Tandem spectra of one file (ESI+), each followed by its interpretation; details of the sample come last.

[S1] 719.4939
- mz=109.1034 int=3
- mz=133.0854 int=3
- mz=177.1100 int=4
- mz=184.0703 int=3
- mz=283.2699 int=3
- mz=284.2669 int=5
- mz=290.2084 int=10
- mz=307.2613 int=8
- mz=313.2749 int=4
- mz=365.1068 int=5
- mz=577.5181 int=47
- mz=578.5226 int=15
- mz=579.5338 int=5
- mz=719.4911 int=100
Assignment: Best ion formula, uncertain: C38H71O12+. Another ion of the same compound would help confirm this. Retention 529 s.
Peaks: 719.4911 C38H71O12+ (precursor); 313.2749 C19H37O3+; 133.0854 C6H13O3+

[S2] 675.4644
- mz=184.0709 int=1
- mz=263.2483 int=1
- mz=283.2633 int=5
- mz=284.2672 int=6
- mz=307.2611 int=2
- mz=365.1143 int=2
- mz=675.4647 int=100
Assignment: Ion formula C34H68NaO11+; adduct and structure open. Another ion of the same compound would help confirm this. Retention 530 s.

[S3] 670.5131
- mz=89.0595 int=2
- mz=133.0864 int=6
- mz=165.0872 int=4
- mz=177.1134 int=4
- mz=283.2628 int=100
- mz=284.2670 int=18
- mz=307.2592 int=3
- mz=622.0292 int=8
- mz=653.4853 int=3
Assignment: [M+NH4]+ of C34H68O11; probably CCCCCCCCCCCCCCCC(=O)OCCOCCOCCOCCOCCOCCOCCOCCOCCO or a near isomer. Class: Fatty Acyls. Retention 530 s.
Possible structures for C34H68O11 [M+NH4]+ (probability): CCCCCCCCCCCCCCCC(=O)OCCOCCOCCOCCOCCOCCOCCOCCOCCO, p=0.71; something else, p=0.29
Peaks: 283.2628 C18H35O2+; 133.0864 C6H13O3+

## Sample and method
Source given for the study: food metagenome
MS platform: maXis
Method: dilution 1x
Material: Yerba Mate Traditional
Study: GFOP - subsets - Qemistree
Keywords: food, global foodomics
